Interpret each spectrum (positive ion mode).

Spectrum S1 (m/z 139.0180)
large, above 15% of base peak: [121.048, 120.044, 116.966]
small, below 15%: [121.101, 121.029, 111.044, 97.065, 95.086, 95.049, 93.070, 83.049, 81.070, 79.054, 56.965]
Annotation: No formula scored well. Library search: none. It comes off at 189 s.

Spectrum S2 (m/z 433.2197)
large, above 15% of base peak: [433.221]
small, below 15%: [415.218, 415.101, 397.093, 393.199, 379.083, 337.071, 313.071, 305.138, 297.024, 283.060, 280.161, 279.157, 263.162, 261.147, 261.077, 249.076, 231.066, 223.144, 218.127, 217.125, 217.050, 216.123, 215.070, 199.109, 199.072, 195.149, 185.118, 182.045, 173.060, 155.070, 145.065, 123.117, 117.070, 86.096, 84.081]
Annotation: Ion formula probably C22H34NaO7+. It comes off at 195 s.

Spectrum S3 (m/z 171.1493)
large, above 15% of base peak: [171.149 [C9H19N2O+ precursor], 148.977, 89.071 [C3H9N2O+], 72.044 [C3H6NO+]]
small, below 15%: [153.091, 153.055, 148.018, 143.085, 137.036, 130.966, 130.050, 130.008, 126.091 [C7H12NO+], 125.961, 125.096 [C8H13O+], 125.060, 125.023, 120.024, 111.081 [C7H11O+], 111.044, 109.101 [C8H13+], 109.065, 107.086 [C8H11+], 102.019, 100.112 [C6H14N+], 97.065 [C6H9O+], 97.008, 88.953, 85.028, 84.044 [C4H6NO+], 83.086 [C6H11+], 81.070 [C6H9+], 69.070 [C5H9+], 67.054 [C5H7+], 57.070 [C4H9+], 55.055 [C4H7+]]
Annotation: Tentatively 3-Cyclohexyl-1,1-dimethylurea, CN(C)C(=O)NC1CCCCC1 or a related isomer (C9H18N2O, [M+H]+). It comes off at 196 s.
Ranked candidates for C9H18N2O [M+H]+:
- 3-Cyclohexyl-1,1-dimethylurea, CN(C)C(=O)NC1CCCCC1, p=47%
- none of these, p=53%

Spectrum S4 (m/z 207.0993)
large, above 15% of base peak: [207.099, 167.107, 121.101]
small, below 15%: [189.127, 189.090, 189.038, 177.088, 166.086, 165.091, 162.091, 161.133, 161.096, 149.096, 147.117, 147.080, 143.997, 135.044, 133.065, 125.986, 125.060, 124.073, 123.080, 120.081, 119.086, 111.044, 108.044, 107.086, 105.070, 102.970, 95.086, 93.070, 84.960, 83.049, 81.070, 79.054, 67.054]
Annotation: Mass differences fit CH2O to 177.088. Fragments with one fitting formula: 167.107 C10H15O2+, 125.060 C7H9O2+, 123.080 C8H11O+, 121.101 C9H13+, 111.044 C6H7O2+, 107.086 C8H11+, 95.086 C7H11+, 93.070 C7H9+, 83.049 C5H7O+, 81.070 C6H9+, 79.054 C6H7+, 67.054 C5H7+. No formula scored well. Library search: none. It comes off at 199 s.

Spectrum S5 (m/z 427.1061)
large, above 15% of base peak: [427.106 [C19H23O9S+ precursor], 409.053, 408.108, 345.042, 320.031, 319.027, 291.123 [C16H19O5+], 291.032 [C14H11O5S+], 288.061, 287.055 [C15H11O6+], 279.050 [C13H11O7+], 273.112 [C16H17O4+], 261.040 [C13H9O6+], 259.063 [C11H15O5S+], 233.045 [C12H9O5+], 231.068, 213.058 [C10H13O3S+], 195.029 [C9H7O5+], 193.050 [C10H9O4+], 175.075 [C11H11O2+], 169.050 [C8H9O4+], 167.034 [C8H7O4+], 136.062, 131.053 [C6H11OS+], 123.080 [C8H11O+], 123.044 [C7H7O2+], 113.006 [C5H5OS+], 95.086 [C7H11+], 81.070 [C6H9+]]
small, below 15%: [381.100 [C18H21O7S+], 363.091, 345.080 [C18H17O5S+], 289.068, 241.054 [C11H13O4S+], 167.052 [C9H11OS+], 124.040]
Annotation: C19H23O9S+; most likely C19H22O9S as [M+H]+. No structure assigned. A better scan would help confirm this. It comes off at 205 s.

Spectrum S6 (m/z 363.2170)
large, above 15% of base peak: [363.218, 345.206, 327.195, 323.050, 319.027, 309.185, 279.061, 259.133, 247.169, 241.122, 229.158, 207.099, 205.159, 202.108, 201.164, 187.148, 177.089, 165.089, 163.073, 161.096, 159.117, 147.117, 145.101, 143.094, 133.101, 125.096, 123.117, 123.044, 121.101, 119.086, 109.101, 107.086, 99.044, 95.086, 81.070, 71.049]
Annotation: Mass differences fit H2O to 345.206, 2 H2O to 327.195, 3 H2O to 309.185, C6H10O5 to 201.164. Fragments with one fitting formula: 159.117 C12H15+, 147.117 C11H15+, 145.101 C11H13+, 133.101 C10H13+, 125.096 C8H13O+, 123.117 C9H15+, 123.044 C7H7O2+, 121.101 C9H13+, 119.086 C9H11+, 109.101 C8H13+, 107.086 C8H11+, 99.044 C5H7O2+, 95.086 C7H11+, 81.070 C6H9+, 71.049 C4H7O+. No formula scored well. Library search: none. It comes off at 207 s.

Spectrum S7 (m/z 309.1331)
large, above 15% of base peak: [309.132 [C16H21O6+ precursor], 291.123 [C16H19O5+], 286.087, 278.993, 273.112 [C16H17O4+], 245.117 [C15H17O3+], 231.101 [C14H15O3+], 205.050 [C11H9O4+], 195.029 [C9H7O5+], 193.050 [C10H9O4+], 169.050 [C8H9O4+], 167.034 [C8H7O4+], 123.080 [C8H11O+], 123.044 [C7H7O2+], 99.080 [C6H11O+], 81.070 [C6H9+]]
small, below 15%: [290.112, 263.127, 235.096 [C13H15O4+], 232.069, 231.066 [C13H11O4+], 222.074, 220.069, 217.086 [C13H13O3+], 215.071 [C13H11O3+], 213.091 [C14H13O2+], 203.106 [C13H15O2+], 203.071 [C12H11O3+], 203.034, 165.066, 165.054 [C9H9O3+], 151.039 [C8H7O3+], 150.091, 141.091 [C8H13O2+], 120.058, 95.086 [C7H11+]]
Annotation: Tentatively 11-Hydroxycurvularin, CC1CCCC(O)CC(=O)c2c(O)cc(O)cc2CC(=O)O1 or a related isomer (C16H20O6, [M+H]+). It comes off at 211 s.

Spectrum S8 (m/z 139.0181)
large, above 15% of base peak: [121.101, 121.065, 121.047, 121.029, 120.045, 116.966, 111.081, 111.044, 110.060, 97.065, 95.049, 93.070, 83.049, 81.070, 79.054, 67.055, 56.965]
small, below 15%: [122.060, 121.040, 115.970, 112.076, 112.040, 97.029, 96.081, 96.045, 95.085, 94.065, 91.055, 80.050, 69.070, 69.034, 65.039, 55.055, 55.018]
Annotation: Fragments with one fitting formula: 65.039 C5H5+, 55.055 C4H7+. No formula scored well. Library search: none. It comes off at 217 s.

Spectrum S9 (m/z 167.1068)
large, above 15% of base peak: [167.107 [C10H15O2+ precursor], 149.096 [C10H13O+], 125.060 [C7H9O2+], 121.101 [C9H13+], 111.044 [C6H7O2+], 107.086 [C8H11+], 102.970, 97.065 [C6H9O+], 93.070 [C7H9+], 84.960, 81.070 [C6H9+], 79.054 [C6H7+]]
small, below 15%: [150.055, 149.060, 149.024, 143.997, 139.112 [C9H15O+], 139.075 [C8H11O2+], 131.086 [C10H11+], 127.039, 126.063, 126.055, 125.986, 123.080 [C8H11O+], 122.104, 121.065 [C8H9O+], 120.981, 109.028 [C6H5O2+], 107.049 [C7H7O+], 105.070 [C8H9+], 95.086 [C7H11+], 91.054 [C7H7+], 85.029 [C4H5O2+], 83.049 [C5H7O+], 69.070 [C5H9+], 67.054 [C5H7+]]
Annotation: C10H15O2+; most likely C10H14O2 as [M+H]+. No structure assigned. It comes off at 223 s.
Ranked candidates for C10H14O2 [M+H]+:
- Perillic acid, C=C(C)C1CC=C(C(=O)O)CC1, p=20%
- myrtenic acid, CC1(C)C2CC=C(C(=O)O)C1C2, p=6%
- none of these, p=74%

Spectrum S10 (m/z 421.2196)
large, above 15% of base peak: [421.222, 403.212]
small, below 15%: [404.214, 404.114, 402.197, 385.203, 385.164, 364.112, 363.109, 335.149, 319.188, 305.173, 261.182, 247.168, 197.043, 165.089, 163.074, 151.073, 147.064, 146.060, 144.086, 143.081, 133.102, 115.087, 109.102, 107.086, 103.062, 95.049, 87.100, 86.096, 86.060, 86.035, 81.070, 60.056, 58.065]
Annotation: Fragments with one fitting formula: 143.081 C6H11N2O2+, 107.086 C8H11+, 86.096 C5H12N+, 58.065 C3H8N+. Often a marker: 86.096 (leucine or isoleucine immonium); isomers are possible. No formula scored well. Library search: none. It comes off at 224 s.

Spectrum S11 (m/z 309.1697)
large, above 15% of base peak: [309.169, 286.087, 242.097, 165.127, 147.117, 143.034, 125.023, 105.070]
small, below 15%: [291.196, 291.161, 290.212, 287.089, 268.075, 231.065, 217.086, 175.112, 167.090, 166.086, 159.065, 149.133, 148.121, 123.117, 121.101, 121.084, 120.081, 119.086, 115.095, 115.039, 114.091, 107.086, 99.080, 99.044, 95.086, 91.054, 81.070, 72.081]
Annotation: Mass differences fit C6H10O5 to 147.117. Fragments with one fitting formula: 165.127 C11H17O+, 159.065 C7H11O4+, 149.133 C11H17+, 147.117 C11H15+, 143.034 C6H7O4+, 125.023 C6H5O3+, 123.117 C9H15+, 121.101 C9H13+, 120.081 C8H10N+, 115.039 C5H7O3+, 114.091 C6H12NO+, 107.086 C8H11+, 105.070 C8H9+, 99.080 C6H11O+, 95.086 C7H11+, 81.070 C6H9+, 72.081 C4H10N+. No formula scored well. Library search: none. It comes off at 227 s.

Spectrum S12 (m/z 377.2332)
large, above 15% of base peak: [377.232 [C22H33O5+ precursor], 359.222 [C22H31O4+], 359.148, 341.211 [C22H29O3+], 341.174, 327.196 [C21H27O3+], 309.185 [C21H25O2+], 299.200 [C20H27O2+], 281.190 [C20H25O+], 273.148 [C17H21O3+], 257.154 [C17H21O2+], 241.122, 213.128 [C15H17O+], 207.099, 205.159 [C14H21O+], 201.091 [C13H13O2+], 187.148 [C14H19+], 177.089, 155.070 [C8H11O3+], 145.101 [C11H13+], 133.101 [C10H13+], 127.112 [C8H15O+], 125.096 [C8H13O+], 123.044 [C7H7O2+], 121.101 [C9H13+], 119.086 [C9H11+], 109.101 [C8H13+], 107.086 [C8H11+], 95.049 [C6H7O+], 71.049 [C4H7O+]]
small, below 15%: [223.112, 219.138 [C14H19O2+], 201.128 [C14H17O+], 185.133 [C14H17+], 147.117 [C11H15+], 95.086 [C7H11+]]
Annotation: C22H33O5+; most likely C22H32O5 as [M+H]+. No structure assigned. It comes off at 233 s.

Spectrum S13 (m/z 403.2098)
large, above 15% of base peak: [403.210 [C21H32NaO6+ precursor], 263.162 [C14H24NaO3+]]
small, below 15%: [386.203, 385.202, 304.126, 301.068, 264.165, 262.149, 247.167 [C14H24NaO2+], 246.155, 245.151 [C14H22NaO2+], 232.094, 163.037 [C7H8NaO3+], 155.068 [C6H12NaO3+], 114.091]
Annotation: C21H32NaO6+; most likely C21H32O6 as [M+Na]+. No structure assigned. A better scan would help confirm this. It comes off at 235 s.
Ranked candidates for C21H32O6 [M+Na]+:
- Tricycloalterfurene C, CC(=CC1CC2(C)OC3=C(CC2O1)C(=O)CCC3O)CCC(O)C(C)(C)O, p=11%
- Tricycloalterfurene D, CC(=CC1CC2(C)OC3=C(CC2O1)C(=O)C(O)CC3)CCC(O)C(C)(C)O, p=11%
- CC1CC(=O)C2=C(O1)OC1(C)CCC3(O)C(C)(C)C(O)CC(O)C3(C)C1C2, p=5%
- none of these, p=73%

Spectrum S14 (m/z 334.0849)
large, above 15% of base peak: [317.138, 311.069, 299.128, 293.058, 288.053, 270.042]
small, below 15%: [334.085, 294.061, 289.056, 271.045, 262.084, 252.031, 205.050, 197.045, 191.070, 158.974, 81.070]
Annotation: Reads as metal adduct ion. It comes off at 238 s.

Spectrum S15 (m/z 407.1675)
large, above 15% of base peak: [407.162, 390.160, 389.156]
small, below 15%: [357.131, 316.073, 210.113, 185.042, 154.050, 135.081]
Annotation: Mass differences fit H2O to 389.156. Fragments with one fitting formula: 154.050 C7H8NO3+, 135.081 C9H11O+. No formula scored well. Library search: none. It comes off at 238 s.

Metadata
Sample origin: Alternaria
MS platform: Q Exactive
Time: 3 weeks
Extract: ethyl acetate
Material: fungal culture extract
Method: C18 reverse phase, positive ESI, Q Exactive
Title: Chemical and Genetic Fungal Diversity
